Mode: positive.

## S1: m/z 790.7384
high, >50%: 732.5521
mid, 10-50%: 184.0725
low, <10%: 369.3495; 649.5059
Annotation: Ion formula probably C54H96NO2+. Some main peaks are unassigned, so the spectrum may be mixed. Retention 6.0 min.

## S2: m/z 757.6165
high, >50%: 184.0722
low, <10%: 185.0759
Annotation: C43H86N2O6P+; most likely C43H85N2O6P as [M+H]+. No structure assigned. Confidence 0.82. Retention 6.2 min.
Peak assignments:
- m/z 184.0722 C5H15NO4P+

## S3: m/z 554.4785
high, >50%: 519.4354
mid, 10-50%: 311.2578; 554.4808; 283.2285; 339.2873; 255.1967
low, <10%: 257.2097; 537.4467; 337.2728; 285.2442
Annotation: Ion formula C33H64NO5+; adduct and structure open. Likely class: Glycerolipids. Confidence 1.00. Retention 6.4 min.
Peak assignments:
- m/z 554.4808 precursor
- m/z 339.2873 C21H39O3+
- m/z 337.2728 C21H37O3+
- m/z 311.2578 C19H35O3+
- m/z 257.2097 C15H29O3+
- m/z 255.1967 C15H27O3+

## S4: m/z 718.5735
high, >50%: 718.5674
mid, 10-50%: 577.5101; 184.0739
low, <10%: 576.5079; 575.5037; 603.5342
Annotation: Ranked ion formulas (unconfirmed): C40H81NO7P+, score 0.83. If right, neutral C40H80NO7P, [M+H]+. Assuming C40H81NO7P+: fragments: 603.5342 C39H71O4+, 576.5079 C33H71NO4P+, 575.5037 C37H67O4+, 184.0739 C5H15NO4P+. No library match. Retention 6.5 min.

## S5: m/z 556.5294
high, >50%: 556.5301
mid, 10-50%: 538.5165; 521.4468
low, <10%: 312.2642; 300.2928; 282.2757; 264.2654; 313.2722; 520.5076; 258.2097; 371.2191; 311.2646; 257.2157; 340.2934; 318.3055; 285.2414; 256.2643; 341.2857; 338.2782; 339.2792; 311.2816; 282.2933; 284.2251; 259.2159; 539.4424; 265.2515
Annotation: A weak lead: Cer 34:0;O3, C34H69NO4, [M+H]+. Confidence 0.51. Retention 6.5 min.
Peak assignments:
- m/z 556.5301 precursor
- m/z 538.5165 C34H68NO3+
- m/z 520.5076 C34H66NO2+
- m/z 313.2722 C19H37O3+
- m/z 285.2414 C17H33O3+
- m/z 256.2643 C16H34NO+

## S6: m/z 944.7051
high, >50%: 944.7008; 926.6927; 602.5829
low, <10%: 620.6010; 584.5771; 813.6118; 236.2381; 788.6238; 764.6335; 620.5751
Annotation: A weak lead: Hex2Cer 40:2;O2, C52H97NO13, [M+H]+. Confidence 0.59. Retention 7.2 min.
Peak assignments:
- m/z 944.7008 precursor
- m/z 926.6927 C52H96NO12+
- m/z 813.6118 C46H85O11+
- m/z 788.6238 C44H86NO10+
- m/z 620.6010 C40H78NO3+
- m/z 602.5829 C40H76NO2+
- m/z 584.5771 C40H74NO+
- m/z 236.2381 C16H30N+

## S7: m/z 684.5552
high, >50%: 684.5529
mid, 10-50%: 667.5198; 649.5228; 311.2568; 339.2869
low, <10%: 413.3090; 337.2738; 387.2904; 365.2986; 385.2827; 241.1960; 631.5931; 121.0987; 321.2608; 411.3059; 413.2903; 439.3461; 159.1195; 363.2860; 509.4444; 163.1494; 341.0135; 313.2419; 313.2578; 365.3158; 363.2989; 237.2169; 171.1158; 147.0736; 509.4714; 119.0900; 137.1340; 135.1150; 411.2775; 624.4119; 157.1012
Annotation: Ion formula C43H74NO5+; adduct and structure open. Confidence 0.98. Retention 7.4 min.
Peak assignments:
- m/z 684.5529 precursor
- m/z 649.5228 C43H69O4+
- m/z 509.4714 C36H61O+
- m/z 387.2904 C25H39O3+
- m/z 337.2738 C21H37O3+
- m/z 311.2568 C19H35O3+
- m/z 241.1960 C18H25+
- m/z 171.1158 C13H15+

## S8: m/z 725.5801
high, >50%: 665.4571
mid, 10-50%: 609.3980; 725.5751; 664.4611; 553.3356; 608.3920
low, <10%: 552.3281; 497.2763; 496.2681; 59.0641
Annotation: Ion formula probably C45H77N2O5+. This ion alone may not settle the call. Some main peaks are unassigned, so the spectrum may be mixed. Retention 7.5 min.

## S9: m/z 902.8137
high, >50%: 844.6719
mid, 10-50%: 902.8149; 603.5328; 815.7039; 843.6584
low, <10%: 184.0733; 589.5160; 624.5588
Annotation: Ion formula C57H108NO6+; adduct and structure open. Retention 7.8 min.

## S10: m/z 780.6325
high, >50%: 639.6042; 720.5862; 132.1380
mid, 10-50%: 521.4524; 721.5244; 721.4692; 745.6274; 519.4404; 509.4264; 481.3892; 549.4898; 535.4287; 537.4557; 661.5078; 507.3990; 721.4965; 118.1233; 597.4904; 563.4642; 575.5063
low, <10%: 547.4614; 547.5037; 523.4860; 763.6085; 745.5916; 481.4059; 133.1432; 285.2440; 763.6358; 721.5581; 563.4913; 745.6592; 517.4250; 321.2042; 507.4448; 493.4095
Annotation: By mass alone: 132.1380 C7H18NO+, 118.1233 C6H16NO+. No formula scored well. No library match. Retention 8.4 min.

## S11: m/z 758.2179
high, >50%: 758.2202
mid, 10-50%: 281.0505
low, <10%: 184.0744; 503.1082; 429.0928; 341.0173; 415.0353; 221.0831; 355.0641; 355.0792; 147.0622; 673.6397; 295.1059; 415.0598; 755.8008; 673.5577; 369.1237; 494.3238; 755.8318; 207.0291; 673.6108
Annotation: Reads as siloxane background ion. Confidence 0.95. Retention 8.6 min.

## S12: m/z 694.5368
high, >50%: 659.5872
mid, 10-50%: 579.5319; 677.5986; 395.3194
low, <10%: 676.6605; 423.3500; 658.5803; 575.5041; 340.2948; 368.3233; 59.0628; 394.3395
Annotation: Ion formula probably C37H77NO8P+. This ion alone may not settle the call. Retention 8.6 min.

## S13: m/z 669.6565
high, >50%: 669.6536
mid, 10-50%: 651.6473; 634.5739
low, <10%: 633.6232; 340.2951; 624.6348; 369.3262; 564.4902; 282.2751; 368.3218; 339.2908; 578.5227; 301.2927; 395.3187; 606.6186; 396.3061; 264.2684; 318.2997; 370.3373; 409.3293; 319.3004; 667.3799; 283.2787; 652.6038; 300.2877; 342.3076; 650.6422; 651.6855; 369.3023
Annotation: Mass differences fit H2O to 651.6473, CH3NO to 624.6348. No formula scored well. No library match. Retention 8.7 min.

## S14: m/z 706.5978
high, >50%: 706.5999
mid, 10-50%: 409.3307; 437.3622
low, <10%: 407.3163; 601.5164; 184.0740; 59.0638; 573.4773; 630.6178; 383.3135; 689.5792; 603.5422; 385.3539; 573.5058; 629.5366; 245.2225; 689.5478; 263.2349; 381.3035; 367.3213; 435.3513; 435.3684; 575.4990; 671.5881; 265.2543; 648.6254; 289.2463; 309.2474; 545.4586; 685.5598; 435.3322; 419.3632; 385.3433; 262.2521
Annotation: Ranked ion formulas (unconfirmed): C43H80NO6+, score 0.63. If right, neutral C43H76O6, [M+NH4]+. Assuming C43H80NO6+: main product ions: 601.5164 C39H69O4+, 545.4586 C35H61O4+, 437.3622 C27H49O4+, 435.3684 C24H51O6+, 409.3307 C25H45O4+, 407.3163 C25H43O4+, 383.3135 C23H43O4+, 367.3213 C23H43O3+, 262.2521 C18H32N+. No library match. Retention 8.7 min.

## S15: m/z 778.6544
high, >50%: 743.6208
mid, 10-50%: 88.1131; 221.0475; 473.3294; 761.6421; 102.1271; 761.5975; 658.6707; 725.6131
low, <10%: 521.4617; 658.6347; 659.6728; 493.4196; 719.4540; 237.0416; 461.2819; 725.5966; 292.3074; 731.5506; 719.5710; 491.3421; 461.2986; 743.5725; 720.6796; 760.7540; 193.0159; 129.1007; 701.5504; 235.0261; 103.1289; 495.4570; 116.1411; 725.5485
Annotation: Ion formula probably C47H88NO7+. The call may need more than this one scan. Retention 8.9 min.

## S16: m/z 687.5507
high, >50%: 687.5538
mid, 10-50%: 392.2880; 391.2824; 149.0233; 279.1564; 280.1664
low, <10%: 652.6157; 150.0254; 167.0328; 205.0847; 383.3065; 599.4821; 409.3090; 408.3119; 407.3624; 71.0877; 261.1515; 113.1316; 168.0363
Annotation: Ion formula probably C41H76NaO6+. Retention 8.9 min.
Peak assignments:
- m/z 687.5538 precursor
- m/z 280.1664 C16H24O4+•
- m/z 279.1564 C14H24NaO4+
- m/z 167.0328 C8H7O4+
- m/z 149.0233 C8H5O3+
- m/z 113.1316 C8H17+

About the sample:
Source: Homo sapiens
Method: positive mode QTOF
Material: cells
Medium: delipidated serum DMEM
Dose: 200 uM
Strain: HuH-7_Lok
Treatment: BSA-oleic acid
Time: 24 hours
Genotype: TM6SF2 E167K overexpression
Study: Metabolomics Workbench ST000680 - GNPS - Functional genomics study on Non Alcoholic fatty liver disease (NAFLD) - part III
Keywords: Metabolomics Workbench, ST000680, MS analysis
Accession: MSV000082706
